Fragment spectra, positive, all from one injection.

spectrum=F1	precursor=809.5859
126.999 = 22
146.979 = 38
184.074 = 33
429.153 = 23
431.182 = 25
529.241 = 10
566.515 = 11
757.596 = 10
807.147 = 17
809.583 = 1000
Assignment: Ion formula probably C45H82N2O8P+. Eluted at 16.2 min.

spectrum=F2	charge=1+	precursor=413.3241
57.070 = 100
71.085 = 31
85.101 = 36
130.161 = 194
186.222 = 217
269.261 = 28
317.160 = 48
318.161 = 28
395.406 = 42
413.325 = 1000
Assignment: Unknown. Eluted at 16.6 min.

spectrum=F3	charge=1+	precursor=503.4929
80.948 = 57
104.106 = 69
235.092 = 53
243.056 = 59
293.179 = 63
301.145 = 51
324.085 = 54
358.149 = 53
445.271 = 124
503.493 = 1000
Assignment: No annotation. Eluted at 15.9 min.

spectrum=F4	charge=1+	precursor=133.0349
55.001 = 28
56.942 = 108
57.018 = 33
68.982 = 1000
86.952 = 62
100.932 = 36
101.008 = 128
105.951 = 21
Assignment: Likely magnesium adduct ion: MgC3H9O4+. Confidence 0.74. Eluted at 16.5 min.

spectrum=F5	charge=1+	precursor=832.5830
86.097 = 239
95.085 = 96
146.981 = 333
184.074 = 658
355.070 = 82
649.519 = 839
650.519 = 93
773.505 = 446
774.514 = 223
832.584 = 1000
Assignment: Ion C46H84NNaO8P+, likely [M+Na]+ of C46H84NO8P; structure open. Likely class: Glycerophospholipids. Confidence 0.89. Eluted at 16.6 min.
Fragment ions: 832.584 C46H84NNaO8P+ (precursor); 773.505 C43H75NaO8P+; 146.981 C2H5NaO4P+; 86.097 C5H12N+

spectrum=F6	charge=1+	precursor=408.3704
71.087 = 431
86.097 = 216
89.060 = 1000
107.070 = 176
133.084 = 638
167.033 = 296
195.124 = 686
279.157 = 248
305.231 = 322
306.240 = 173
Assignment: Ion formula probably C22H50NO5+. Confidence 0.58. Eluted at 16.0 min.
Fragment ions: 195.124 C8H19O5+; 107.070 C4H11O3+; 71.087 C5H11+

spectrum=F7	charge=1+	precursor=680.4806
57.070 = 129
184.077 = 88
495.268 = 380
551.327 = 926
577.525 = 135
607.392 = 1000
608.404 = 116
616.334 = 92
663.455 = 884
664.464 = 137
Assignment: Ion formula probably C42H67NO4P+. Confidence 0.65. Eluted at 16.5 min.
Ranked candidates for C42H63O4P [M+NH4]+: Tris(2,4-di-tert-butylphenyl)phosphate, CC(C)(C)c1ccc(OP(=O)(Oc2ccc(C(C)(C)C)cc2C(C)(C)C)Oc2ccc(C(C)(C)C)cc2C(C)(C)C)c(C(C)(C)C)c1, p=0.30; not listed, p=0.70
Fragment ions: 663.455 C42H64O4P+; 607.392 C38H56O4P+; 551.327 C34H48O4P+; 495.268 C30H40O4P+; 184.077 C12H10NO+; 57.070 C4H9+

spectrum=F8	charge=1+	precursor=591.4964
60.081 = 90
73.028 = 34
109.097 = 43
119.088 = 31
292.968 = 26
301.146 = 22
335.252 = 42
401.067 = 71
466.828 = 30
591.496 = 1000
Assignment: No confident match or formula. Eluted at 16.3 min.

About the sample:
Acquired on: 6545 Q-TOF LC/MS
Run type: blank
Title: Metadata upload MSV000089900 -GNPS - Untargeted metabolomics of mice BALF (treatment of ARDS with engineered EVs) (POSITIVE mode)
